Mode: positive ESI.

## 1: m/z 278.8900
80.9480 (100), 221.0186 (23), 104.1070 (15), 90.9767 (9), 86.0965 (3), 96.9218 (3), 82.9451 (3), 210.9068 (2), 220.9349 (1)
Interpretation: Likely inorganic or metal-containing ion. (p = 0.80). tR 0.2 min.

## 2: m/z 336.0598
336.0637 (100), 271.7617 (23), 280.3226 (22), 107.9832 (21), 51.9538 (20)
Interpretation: Likely inorganic or metal-containing ion. (p = 0.65). tR 3.7 min.

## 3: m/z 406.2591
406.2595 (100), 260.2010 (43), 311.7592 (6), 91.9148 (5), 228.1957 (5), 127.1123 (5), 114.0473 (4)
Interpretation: Precursor loses C6H10O4 to 260.2010. Tentative formulas, best first: C23H36NO5+ (score 0.50, explains 62%). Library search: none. tR 4.0 min.

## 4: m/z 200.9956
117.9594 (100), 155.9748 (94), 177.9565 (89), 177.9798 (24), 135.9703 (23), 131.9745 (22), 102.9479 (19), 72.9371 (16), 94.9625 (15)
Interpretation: Likely inorganic or metal-containing ion. (p = 0.80). tR 8.7 min.

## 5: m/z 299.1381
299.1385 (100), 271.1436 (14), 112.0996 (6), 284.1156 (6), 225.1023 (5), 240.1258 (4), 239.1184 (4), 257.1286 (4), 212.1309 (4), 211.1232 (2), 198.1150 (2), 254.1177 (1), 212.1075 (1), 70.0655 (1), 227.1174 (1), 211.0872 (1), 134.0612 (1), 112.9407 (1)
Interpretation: Precursor loses CO to 271.1436, C2H2O to 257.1286. Tentative formulas, best first: C17H19N2O3+ (score 0.62, explains 94%). Top candidate: [M+H]+ of C17H18N2O3. Under C17H19N2O3+: fragments: 271.1436 C16H19N2O2+, 257.1286 C15H17N2O2+, 254.1177 C16H16NO2+, 239.1184 C15H15N2O+, 227.1174 C14H15N2O+, 225.1023 C14H13N2O+, 212.1075 C14H14NO+, 211.1232 C14H15N2+, 211.0872 C13H11N2O+, 70.0655 C4H8N+. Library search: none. tR 8.8 min.

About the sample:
Source: Rattus norvegicus
MS platform: Q Exactive
Preparation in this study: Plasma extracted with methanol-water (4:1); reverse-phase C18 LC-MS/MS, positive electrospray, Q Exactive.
Strain: Sprague-Dawley
Extract: methanol-water (4:1)
Method: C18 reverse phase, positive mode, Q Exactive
Light cycle: normal light-dark
Latitude and longitude as deposited: 40.10 N, 102.50 W
Material: blood plasma
Treatment: prebiotic diet
Time: day 60
Dataset: ONR Primary - Rat - plasma
